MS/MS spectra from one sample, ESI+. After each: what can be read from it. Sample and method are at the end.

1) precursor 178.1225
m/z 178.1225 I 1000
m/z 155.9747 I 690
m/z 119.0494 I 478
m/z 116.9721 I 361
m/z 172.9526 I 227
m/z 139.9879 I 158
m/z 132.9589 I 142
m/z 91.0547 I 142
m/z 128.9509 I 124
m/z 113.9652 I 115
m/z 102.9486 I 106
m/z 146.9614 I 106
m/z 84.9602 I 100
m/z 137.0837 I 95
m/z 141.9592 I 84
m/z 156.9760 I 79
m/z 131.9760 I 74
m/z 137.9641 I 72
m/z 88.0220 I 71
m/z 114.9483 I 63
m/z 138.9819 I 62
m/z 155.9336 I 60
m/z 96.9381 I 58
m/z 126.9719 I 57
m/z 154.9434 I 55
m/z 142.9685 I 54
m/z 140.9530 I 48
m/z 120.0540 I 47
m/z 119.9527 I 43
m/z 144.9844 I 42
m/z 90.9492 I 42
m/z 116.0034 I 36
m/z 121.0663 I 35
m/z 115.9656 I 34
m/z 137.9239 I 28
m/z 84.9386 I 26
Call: Tentative composition C11H16NO+. Some main peaks are unassigned, so the spectrum may be mixed. RT = 668 s

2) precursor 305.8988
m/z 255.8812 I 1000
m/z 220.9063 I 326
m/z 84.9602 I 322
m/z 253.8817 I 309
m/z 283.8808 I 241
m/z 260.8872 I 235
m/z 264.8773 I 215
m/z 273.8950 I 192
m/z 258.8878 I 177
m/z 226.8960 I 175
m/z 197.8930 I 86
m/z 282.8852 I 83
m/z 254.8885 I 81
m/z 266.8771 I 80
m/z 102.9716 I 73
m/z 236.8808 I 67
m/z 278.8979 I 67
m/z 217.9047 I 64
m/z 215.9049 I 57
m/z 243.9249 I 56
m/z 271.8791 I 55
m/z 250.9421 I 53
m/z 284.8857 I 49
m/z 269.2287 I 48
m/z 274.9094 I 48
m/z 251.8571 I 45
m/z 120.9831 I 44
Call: Reads as inorganic or metal-containing ion. Confidence 0.80. RT = 668 s

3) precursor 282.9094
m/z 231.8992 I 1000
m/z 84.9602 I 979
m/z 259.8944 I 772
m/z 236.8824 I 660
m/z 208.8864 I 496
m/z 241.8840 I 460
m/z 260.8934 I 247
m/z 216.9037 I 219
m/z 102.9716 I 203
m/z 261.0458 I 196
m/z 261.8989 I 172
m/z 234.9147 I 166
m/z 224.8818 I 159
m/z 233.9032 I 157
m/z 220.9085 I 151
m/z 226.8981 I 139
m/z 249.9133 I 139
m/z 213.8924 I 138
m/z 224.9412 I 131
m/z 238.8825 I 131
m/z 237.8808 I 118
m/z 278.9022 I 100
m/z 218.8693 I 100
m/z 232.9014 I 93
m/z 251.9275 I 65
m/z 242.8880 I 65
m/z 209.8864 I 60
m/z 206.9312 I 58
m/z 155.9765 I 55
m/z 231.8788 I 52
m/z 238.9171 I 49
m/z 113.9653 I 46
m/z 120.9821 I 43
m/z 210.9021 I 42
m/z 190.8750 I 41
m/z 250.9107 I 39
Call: Reads as inorganic or metal-containing ion. Confidence 0.80. RT = 668 s

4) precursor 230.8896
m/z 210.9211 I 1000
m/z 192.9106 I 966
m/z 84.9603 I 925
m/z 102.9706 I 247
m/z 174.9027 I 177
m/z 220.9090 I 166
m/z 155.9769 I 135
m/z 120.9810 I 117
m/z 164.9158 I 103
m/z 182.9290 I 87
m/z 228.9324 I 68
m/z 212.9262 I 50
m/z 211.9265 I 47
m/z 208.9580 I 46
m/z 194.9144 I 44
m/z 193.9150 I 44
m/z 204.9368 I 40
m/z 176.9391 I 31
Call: Reads as inorganic or metal-containing ion. Confidence 0.80. RT = 669 s

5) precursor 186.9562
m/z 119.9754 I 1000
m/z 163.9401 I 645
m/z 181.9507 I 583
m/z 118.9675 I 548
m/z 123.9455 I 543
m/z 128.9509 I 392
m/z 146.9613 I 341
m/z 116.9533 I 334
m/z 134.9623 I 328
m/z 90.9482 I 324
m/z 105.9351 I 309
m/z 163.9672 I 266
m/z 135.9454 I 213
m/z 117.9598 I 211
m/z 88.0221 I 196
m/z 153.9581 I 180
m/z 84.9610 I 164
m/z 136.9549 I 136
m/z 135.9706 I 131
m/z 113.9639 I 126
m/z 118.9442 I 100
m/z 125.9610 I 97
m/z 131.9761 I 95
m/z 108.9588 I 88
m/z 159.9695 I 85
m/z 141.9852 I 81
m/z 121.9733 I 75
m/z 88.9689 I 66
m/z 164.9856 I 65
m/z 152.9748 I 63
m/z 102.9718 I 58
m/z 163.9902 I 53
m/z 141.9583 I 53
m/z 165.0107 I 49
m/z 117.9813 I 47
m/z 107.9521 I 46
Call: Reads as inorganic or metal-containing ion. Confidence 0.80. RT = 669 s

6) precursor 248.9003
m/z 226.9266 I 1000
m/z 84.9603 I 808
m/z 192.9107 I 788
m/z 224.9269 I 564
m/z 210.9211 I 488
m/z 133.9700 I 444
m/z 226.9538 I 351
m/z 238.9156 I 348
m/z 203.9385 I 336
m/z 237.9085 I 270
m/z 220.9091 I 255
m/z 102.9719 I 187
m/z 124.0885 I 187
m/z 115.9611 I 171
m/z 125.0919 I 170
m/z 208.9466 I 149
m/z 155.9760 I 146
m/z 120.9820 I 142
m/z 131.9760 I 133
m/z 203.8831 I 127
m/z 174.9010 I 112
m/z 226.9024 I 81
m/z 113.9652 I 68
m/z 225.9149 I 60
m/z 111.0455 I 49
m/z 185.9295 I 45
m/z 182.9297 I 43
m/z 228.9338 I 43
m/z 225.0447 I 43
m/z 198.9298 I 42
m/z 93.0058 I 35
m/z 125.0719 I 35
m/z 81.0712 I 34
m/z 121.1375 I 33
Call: Reads as inorganic or metal-containing ion. Confidence 0.80. RT = 670 s

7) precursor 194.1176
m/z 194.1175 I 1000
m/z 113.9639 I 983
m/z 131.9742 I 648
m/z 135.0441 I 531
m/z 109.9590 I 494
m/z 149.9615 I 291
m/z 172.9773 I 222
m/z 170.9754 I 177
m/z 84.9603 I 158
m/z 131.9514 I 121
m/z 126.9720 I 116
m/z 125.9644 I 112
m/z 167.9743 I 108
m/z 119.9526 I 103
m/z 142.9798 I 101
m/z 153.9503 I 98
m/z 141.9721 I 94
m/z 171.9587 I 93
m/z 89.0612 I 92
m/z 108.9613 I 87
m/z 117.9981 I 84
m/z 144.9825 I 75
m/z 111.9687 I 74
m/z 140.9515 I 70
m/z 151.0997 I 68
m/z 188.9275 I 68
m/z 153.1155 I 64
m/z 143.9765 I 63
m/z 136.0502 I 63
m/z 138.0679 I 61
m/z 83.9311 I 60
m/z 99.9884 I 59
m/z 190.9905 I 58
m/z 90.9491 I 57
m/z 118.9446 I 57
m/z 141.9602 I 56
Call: Tentative composition C11H16NO2+. Some main peaks are unassigned, so the spectrum may be mixed. RT = 670 s

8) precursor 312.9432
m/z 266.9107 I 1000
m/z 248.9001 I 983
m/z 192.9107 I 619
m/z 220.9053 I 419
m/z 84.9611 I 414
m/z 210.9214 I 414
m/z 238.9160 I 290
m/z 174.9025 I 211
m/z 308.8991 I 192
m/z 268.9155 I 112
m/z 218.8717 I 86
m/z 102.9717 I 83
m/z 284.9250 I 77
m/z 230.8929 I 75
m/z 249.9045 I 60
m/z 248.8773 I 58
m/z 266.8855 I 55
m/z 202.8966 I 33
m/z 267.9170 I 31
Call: Reads as inorganic or metal-containing ion. Confidence 0.80. RT = 670 s

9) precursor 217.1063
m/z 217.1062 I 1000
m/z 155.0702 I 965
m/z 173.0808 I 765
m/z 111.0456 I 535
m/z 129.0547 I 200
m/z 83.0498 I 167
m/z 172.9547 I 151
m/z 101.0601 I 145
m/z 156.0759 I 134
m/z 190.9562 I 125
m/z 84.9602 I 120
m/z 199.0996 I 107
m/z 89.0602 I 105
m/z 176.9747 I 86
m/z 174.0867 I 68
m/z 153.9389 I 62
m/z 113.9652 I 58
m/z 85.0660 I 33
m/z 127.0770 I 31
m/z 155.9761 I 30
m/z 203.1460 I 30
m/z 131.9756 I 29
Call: Fragments with one fitting formula: 101.0601 C5H9O2+, 89.0602 C4H9O2+, 83.0498 C5H7O+. No formula scored well. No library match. RT = 670 s

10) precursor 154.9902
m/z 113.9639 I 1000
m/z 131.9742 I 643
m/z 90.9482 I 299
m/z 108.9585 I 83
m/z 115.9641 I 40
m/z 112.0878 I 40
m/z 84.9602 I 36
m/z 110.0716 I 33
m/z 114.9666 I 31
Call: Reads as inorganic or metal-containing ion. Confidence 0.80. RT = 671 s

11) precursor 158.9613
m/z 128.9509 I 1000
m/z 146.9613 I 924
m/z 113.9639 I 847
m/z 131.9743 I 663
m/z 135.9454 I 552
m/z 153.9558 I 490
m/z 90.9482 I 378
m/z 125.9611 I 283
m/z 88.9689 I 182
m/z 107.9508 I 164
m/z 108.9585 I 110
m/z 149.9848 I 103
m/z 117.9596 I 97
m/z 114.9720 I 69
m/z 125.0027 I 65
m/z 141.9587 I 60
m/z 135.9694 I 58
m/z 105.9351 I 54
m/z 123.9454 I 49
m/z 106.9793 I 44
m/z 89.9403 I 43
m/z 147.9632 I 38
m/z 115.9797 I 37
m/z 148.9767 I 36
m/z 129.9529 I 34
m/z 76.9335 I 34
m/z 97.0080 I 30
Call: Reads as inorganic or metal-containing ion. Confidence 0.80. RT = 671 s

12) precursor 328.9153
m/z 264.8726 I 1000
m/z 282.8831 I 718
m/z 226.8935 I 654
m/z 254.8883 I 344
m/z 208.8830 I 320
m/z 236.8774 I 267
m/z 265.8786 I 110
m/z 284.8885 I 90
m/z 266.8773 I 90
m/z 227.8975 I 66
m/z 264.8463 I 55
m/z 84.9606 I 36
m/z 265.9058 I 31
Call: Reads as inorganic or metal-containing ion. Confidence 0.80. RT = 671 s

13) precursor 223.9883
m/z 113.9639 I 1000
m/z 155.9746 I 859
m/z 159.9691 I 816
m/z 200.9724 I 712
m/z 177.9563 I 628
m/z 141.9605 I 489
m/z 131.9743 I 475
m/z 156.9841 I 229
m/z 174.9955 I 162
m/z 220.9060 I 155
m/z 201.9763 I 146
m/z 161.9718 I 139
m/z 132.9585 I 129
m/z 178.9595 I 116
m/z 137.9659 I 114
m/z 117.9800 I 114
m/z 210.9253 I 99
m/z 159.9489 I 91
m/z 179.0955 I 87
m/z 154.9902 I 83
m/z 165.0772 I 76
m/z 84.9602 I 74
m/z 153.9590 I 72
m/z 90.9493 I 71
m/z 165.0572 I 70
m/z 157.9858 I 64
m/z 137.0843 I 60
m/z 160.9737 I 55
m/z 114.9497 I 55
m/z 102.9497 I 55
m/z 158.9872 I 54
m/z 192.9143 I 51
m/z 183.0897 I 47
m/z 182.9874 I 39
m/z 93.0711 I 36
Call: Reads as inorganic or metal-containing ion. Confidence 0.80. RT = 671 s

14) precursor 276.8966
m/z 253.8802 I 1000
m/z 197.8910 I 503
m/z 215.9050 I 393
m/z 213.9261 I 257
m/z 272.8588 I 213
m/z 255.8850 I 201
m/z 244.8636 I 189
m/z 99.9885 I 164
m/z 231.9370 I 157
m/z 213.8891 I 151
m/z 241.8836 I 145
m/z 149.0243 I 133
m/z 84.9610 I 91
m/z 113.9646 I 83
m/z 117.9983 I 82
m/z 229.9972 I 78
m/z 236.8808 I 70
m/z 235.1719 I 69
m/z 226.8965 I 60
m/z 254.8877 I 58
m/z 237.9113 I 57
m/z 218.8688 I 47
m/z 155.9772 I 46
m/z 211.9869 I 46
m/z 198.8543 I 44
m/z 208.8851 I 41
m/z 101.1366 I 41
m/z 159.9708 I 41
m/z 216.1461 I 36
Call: Reads as inorganic or metal-containing ion. Confidence 0.80. RT = 672 s

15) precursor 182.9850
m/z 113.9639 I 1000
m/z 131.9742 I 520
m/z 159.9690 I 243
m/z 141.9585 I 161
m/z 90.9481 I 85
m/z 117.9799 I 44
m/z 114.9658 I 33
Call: Reads as inorganic or metal-containing ion. Confidence 0.80. RT = 672 s

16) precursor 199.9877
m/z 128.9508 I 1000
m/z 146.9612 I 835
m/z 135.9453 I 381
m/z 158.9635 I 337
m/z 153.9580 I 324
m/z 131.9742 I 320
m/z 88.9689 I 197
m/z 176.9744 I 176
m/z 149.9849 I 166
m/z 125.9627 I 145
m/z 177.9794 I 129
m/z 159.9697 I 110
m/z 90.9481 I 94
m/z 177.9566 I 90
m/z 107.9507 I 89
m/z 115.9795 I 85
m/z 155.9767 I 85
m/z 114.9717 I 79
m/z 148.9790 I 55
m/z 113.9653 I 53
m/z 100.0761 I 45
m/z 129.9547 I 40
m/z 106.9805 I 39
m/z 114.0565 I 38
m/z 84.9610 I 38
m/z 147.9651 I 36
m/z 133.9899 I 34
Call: Reads as inorganic or metal-containing ion. Confidence 0.80. RT = 672 s

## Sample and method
Organism or sample type: Homo sapiens
Mass spectrometer: Q Exactive
Study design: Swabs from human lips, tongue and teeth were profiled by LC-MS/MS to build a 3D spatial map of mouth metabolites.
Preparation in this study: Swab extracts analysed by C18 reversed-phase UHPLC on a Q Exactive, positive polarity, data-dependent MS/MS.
Method: C18 RP-UHPLC, Q Exactive, positive mode
Material: mouth swab
Project: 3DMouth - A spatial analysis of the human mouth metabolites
Tags: Human, Swab, Mouth, Teeth
MassIVE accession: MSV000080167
